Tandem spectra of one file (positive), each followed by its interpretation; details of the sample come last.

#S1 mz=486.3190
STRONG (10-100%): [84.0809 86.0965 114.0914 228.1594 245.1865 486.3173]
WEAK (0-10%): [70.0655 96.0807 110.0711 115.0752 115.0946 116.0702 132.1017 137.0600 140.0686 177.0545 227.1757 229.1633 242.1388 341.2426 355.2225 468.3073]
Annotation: Tentatively O=C(O)CCCCCNC(=O)CCCCCNC(=O)CCCCCNC(=O)CCCCC(=O)O (C24H43N3O7, [M+H]+). Class: Carboxylic acids and derivatives. tR 157 s.
Chance of each structure for C24H43N3O7 [M+H]+: O=C(O)CCCCCNC(=O)CCCCCNC(=O)CCCCCNC(=O)CCCCC(=O)O, p=0.67; not listed, p=0.33
Fragment ions: 70.0655 C4H8N+; 84.0809 C5H10N+; 86.0965 C5H12N+; 114.0914 C6H12NO+; 115.0752 C6H11O2+; 132.1017 C6H14NO2+; 137.0600 C8H9O2+; 177.0545 C10H9O3+; 228.1594 C12H22NO3+; 242.1388 C12H20NO4+; 245.1865 C12H25N2O3+; 341.2426 C18H33N2O4+; 355.2225 C18H31N2O5+; 468.3073 C24H42N3O6+ (H2O lost); 486.3173 C24H44N3O7+ (precursor)

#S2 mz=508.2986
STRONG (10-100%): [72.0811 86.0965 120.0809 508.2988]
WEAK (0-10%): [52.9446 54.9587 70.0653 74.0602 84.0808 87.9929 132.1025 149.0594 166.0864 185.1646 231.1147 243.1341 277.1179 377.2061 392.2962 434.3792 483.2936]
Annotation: Tentatively O=C(O)CCCCCNC(=O)CCCCCNC(=O)CCCCCNC(=O)CCCCC(=O)O (C24H43N3O7, [M+Na]+). Another ion of the same compound would help confirm this. tR 158 s.
Fragment ions: 70.0653 C4H8N+; 72.0811 C4H10N+; 74.0602 C3H8NO+; 84.0808 C5H10N+; 86.0965 C5H12N+; 120.0809 C8H10N+; 132.1025 C6H14NO2+; 149.0594 C9H9O2+; 166.0864 C9H12NO2+; 185.1646 C10H21N2O+; 508.2988 C24H43N3NaO7+ (precursor)

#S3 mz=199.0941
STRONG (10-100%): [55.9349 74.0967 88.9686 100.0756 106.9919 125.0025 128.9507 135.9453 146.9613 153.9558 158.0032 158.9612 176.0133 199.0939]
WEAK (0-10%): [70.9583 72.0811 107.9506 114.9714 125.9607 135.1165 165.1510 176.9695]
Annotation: Unknown. tR 161 s.

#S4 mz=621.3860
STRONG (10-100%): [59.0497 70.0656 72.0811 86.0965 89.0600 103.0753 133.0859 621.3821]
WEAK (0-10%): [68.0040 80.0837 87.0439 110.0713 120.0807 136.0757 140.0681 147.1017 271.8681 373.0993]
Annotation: Small ions: 120.0807 C8H10N+, 89.0600 C4H9O2+, 87.0439 C4H7O2+, 86.0965 C5H12N+, 72.0811 C4H10N+, 70.0656 C4H8N+, 59.0497 C3H7O+. Possible markers: 120.0807 (phenylalanine immonium), 89.0600 (polyethylene glycol unit), 86.0965 (leucine or isoleucine immonium). tR 166 s.

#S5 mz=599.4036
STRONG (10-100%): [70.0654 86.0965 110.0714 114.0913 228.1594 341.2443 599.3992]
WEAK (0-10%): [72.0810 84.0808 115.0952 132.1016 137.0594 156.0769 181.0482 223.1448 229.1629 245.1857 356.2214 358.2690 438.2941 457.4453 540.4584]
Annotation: Small ions: 86.0965 C5H12N+, 84.0808 C5H10N+, 72.0810 C4H10N+, 70.0654 C4H8N+. Possible markers: 70.0654 (proline immonium). Tentative formulas, best first: C35H55N2O6+ 0.12. tR 167 s.

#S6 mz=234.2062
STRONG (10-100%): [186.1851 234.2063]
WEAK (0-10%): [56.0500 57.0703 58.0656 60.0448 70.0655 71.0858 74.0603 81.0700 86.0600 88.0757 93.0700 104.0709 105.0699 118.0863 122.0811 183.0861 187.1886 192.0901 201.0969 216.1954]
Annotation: Tentatively N,N-bis(2-hydroxyethyl)octan-1-amine oxide, CCCCCCCC[N+]([O-])(CCO)CCO (C12H27NO3, [M+H]+). Class: Organonitrogen compounds. tR 178 s.
Chance of each structure for C12H27NO3 [M+H]+: N,N-bis(2-hydroxyethyl)octan-1-amine oxide, CCCCCCCC[N+]([O-])(CCO)CCO, p=0.52; CCCCC(CC)C[N+]([O-])(CCO)CCO (in silico), p=0.03; not listed, p=0.45
Fragment ions: 56.0500 C3H6N+; 57.0703 C4H9+; 58.0656 C3H8N+; 71.0858 C5H11+; 74.0603 C3H8NO+; 88.0757 C4H10NO+; 118.0863 C5H12NO2+; 122.0811 C4H12NO3+; 186.1851 C11H24NO+ (CH4O2 lost); 234.2063 C12H28NO3+ (precursor)

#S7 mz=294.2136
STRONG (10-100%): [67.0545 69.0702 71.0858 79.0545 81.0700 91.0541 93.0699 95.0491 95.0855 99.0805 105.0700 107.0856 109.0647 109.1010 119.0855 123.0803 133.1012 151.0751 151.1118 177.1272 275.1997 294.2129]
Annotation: Best ion formula, uncertain: C18H29O3+. What was isolated is the M+1 isotope of that ion. tR 179 s.

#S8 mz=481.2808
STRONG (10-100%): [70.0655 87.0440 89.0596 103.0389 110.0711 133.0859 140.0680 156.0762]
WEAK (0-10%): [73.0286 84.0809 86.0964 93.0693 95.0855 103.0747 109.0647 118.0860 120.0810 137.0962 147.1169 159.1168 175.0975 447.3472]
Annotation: Small ions: 159.1168 C12H15+, 147.1169 C11H15+, 120.0810 C8H10N+, 118.0860 C5H12NO2+, 103.0389 C4H7O3+, 95.0855 C7H11+, 93.0693 C7H9+, 89.0596 C4H9O2+, 87.0440 C4H7O2+, 86.0964 C5H12N+, 84.0809 C5H10N+, 73.0286 C3H5O2+, 70.0655 C4H8N+. Possible markers: 89.0596 (polyethylene glycol unit). tR 181 s.

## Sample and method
Source: Mus musculus
Instrument: Q Exactive
Sample: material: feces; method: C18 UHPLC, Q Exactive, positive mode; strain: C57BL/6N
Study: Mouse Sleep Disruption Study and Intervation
